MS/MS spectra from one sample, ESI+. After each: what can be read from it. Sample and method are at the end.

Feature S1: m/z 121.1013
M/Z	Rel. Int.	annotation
55.0548	721	C4H7+ loss of C5H6
61.9281	1345
62.9294	1324
67.0546	1527	C5H7+ loss of C4H6
70.9422	1154
71.9405	2426
79.0544	6455	C6H7+ loss of C3H6
80.9304	2152
91.0543	2113	C7H7+ loss of C2H6
93.0700	10000	C7H9+ loss of C2H4
102.0915	594
103.0543	1250
105.0698	1531	C8H9+ loss of CH4
121.1011	7607	C9H13+ precursor
Annotation?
Composition C9H13+; not identified further. This scan alone may not settle the call. (p = 0.98). RT 6.5 min.

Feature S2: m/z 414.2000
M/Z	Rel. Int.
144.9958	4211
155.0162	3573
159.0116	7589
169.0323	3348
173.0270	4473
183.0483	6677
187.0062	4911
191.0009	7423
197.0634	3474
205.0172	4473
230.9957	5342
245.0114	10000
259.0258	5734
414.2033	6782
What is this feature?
Likely calcium adduct ion: CaC15H36NO9+. (p = 0.60). RT 7.4 min.

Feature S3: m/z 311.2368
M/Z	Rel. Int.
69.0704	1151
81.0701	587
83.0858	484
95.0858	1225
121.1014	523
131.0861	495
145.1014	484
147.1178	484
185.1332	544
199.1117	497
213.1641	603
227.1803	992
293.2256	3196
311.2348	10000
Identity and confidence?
Precursor loses H2O to 293.2256. Small ions: 145.1014 C11H13+, 121.1014 C9H13+, 95.0858 C7H11+, 83.0858 C6H11+, 81.0701 C6H9+. No formula scored well. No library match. RT 7.3 min.

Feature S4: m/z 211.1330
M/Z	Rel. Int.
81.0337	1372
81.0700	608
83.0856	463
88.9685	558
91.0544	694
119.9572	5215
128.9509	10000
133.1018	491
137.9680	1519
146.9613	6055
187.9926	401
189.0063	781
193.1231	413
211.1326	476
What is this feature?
C12H19O3+; most likely C12H18O3 as [M+H]+. No structure assigned. Much of the strong signal is not assigned to this ion. RT 6.8 min.

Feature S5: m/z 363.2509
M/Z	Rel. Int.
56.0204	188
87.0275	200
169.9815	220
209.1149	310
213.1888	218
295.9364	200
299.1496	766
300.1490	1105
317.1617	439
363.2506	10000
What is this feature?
Tentative composition C20H36NaO4+. This scan alone may not settle the call. RT 7.5 min.

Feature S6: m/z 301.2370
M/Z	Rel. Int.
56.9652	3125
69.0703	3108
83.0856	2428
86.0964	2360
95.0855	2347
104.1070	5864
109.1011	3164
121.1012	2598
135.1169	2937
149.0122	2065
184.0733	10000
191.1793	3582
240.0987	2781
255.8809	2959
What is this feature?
Small ions: 109.1011 C8H13+, 95.0855 C7H11+, 86.0964 C5H12N+, 83.0856 C6H11+, 69.0703 C5H9+. No formula scored well. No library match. RT 6.4 min.

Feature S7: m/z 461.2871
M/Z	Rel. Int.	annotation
55.9641	410
145.0858	617	C7H13O3+
211.0965	441	C11H15O4+
237.9255	449
317.2088	4463	C18H30NaO3+
373.2366	2117	C23H33O4+ loss of C2H9NaO2
461.2866	10000	C25H42NaO6+ precursor
Which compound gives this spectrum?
Tentative composition C25H42NaO6+. RT 7.3 min.

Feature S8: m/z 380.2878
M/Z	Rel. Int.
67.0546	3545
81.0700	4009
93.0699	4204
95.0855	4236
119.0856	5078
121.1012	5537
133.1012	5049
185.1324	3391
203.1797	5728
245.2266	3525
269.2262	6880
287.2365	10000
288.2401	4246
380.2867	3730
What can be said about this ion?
A weak lead: MG 20:4, C23H38O4, [M+H]+. The selected precursor is its M+1 isotope peak. (p = 0.80). RT 7.3 min.

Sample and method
Organism or sample type: Mus musculus
Mass spectrometer: Q Exactive
This injection: sex: female; material: adrenal gland; method: C18 reverse phase, positive ESI, Q Exactive; extract: methanol-water (1:1)
Title: ABX 3D Mouse Plates 17-21
Tags: Antibiotics, mouse models
